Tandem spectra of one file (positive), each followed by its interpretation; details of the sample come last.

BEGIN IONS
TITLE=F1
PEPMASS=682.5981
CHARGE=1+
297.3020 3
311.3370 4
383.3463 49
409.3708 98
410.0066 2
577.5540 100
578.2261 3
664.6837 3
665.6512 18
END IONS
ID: Composition C41H80NO6+; not identified further. This scan alone may not settle the call. Retention time: 1487 s.

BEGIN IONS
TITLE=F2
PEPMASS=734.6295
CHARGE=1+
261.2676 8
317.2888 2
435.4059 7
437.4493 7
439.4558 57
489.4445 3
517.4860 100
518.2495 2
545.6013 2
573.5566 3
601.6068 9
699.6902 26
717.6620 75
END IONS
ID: Composition C45H84NO6+; not identified further. This scan alone may not settle the call. Retention time: 1490 s.

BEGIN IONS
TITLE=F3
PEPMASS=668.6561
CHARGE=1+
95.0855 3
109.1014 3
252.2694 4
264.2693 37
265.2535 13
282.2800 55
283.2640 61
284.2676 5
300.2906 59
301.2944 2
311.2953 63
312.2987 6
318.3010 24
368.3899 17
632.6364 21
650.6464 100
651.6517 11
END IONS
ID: Precursor loses H2O to 650.6464, 2 H2O to 632.6364. Likely the lipid Cer 42:0;O3 (C42H85NO4, [M+H]+). Estimated probability 0.75. Retention time: 1490 s.

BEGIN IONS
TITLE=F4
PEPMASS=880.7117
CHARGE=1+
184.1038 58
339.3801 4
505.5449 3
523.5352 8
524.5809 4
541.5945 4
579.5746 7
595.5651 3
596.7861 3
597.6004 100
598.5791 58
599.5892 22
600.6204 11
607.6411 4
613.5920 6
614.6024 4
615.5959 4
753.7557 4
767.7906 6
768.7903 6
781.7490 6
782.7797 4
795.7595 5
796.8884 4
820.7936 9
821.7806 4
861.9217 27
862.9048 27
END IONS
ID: Likely the lipid PC O-44:4 (C52H98NO7P, [M+H]+). This scan alone may not settle the call. Estimated probability 0.71. Retention time: 1492 s.

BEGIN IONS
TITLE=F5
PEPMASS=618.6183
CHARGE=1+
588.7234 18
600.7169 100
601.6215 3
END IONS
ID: Composition C41H80NO2+; not identified further. This scan alone may not settle the call. Much of the strong signal is not assigned to this ion. Retention time: 1493 s.

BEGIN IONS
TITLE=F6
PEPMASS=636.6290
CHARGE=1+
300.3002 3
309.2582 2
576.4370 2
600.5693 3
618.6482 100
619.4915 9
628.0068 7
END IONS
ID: Composition C41H82NO3+; not identified further. This scan alone may not settle the call. Much of the strong signal is not assigned to this ion. Retention time: 1494 s.

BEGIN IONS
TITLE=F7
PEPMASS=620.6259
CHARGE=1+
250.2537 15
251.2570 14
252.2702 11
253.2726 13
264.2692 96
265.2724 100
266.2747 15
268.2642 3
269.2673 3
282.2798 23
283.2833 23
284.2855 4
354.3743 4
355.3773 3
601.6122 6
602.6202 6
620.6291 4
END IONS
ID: Ion formula probably C41H80NO2+. What was isolated is the M+2 isotope of that ion. Retention time: 1497 s.

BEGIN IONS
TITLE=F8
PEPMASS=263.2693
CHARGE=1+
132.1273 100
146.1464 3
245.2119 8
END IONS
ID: Ion formula probably C14H35N2O2+. This scan alone may not settle the call. Much of the strong signal is not assigned to this ion. Retention time: 1498 s.

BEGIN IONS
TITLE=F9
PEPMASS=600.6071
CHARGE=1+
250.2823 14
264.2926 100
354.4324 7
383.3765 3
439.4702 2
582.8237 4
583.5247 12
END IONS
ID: Ion formula probably C41H78NO+. This scan alone may not settle the call. Much of the strong signal is not assigned to this ion. Retention time: 1499 s.

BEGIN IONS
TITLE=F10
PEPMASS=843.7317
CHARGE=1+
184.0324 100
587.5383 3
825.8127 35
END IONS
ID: Ion formula probably C49H100N2O6P+. Retention time: 1505 s.

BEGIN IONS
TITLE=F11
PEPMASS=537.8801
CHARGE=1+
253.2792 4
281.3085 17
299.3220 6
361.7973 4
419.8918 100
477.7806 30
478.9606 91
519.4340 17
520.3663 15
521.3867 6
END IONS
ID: Likely inorganic or metal-containing ion. This scan alone may not settle the call. Estimated probability 0.78. Retention time: 1506 s.

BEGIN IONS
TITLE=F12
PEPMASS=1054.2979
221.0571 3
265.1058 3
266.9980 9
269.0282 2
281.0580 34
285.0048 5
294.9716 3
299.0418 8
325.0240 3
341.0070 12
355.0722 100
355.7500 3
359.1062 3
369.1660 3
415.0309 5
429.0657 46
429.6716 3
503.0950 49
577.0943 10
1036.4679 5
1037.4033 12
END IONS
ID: Likely siloxane background ion. This scan alone may not settle the call. Estimated probability 0.93. Retention time: 1507 s.

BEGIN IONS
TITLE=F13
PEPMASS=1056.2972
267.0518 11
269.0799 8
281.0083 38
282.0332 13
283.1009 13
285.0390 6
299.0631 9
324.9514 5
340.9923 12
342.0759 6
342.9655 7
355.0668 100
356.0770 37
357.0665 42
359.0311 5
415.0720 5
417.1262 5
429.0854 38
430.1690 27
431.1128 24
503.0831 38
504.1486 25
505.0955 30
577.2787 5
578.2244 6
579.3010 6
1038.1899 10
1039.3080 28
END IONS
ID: Likely siloxane background ion. This scan alone may not settle the call. Estimated probability 0.93. Retention time: 1508 s.

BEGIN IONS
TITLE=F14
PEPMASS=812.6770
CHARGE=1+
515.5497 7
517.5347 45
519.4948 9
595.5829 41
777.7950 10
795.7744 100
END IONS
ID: Ion formula probably C51H90NO6+. Much of the strong signal is not assigned to this ion. Retention time: 1513 s.

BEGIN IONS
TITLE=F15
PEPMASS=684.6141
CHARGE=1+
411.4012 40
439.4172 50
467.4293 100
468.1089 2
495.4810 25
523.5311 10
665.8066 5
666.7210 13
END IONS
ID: Ion formula probably C41H82NO6+. This scan alone may not settle the call. Retention time: 1515 s.

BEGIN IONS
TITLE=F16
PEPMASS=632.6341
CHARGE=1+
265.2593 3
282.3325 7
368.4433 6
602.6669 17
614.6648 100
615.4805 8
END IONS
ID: Likely inorganic or metal-containing ion. Estimated probability 0.80. Retention time: 1517 s.

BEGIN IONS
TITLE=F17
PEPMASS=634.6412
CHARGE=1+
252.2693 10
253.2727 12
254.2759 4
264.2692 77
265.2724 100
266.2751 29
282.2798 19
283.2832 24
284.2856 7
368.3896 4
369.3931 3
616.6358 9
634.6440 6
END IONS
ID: Ion formula probably C42H82NO2+. What was isolated is the M+2 isotope of that ion. Retention time: 1519 s.

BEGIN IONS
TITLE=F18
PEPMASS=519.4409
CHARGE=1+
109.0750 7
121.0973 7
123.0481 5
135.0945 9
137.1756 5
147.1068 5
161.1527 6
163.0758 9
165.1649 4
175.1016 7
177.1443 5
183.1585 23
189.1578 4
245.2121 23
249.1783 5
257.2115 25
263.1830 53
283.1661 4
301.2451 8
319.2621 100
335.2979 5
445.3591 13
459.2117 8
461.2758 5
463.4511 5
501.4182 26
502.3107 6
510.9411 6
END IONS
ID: Ion formula probably C33H59O4+. Retention time: 1524 s.

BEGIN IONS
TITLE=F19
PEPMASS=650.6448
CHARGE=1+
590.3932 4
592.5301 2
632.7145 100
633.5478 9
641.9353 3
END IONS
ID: Ion formula probably C42H84NO3+. This ion alone may not settle the call. Much of the strong signal is not assigned to this ion. Retention time: 1526 s.

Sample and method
Sample origin: Homo sapiens
MS platform: LTQ Velos ETD
Run details: method: LC-MS/MS lipidomics positive mode; clinical group: reference population, no known metabolic disease; material: blood plasma
Dataset: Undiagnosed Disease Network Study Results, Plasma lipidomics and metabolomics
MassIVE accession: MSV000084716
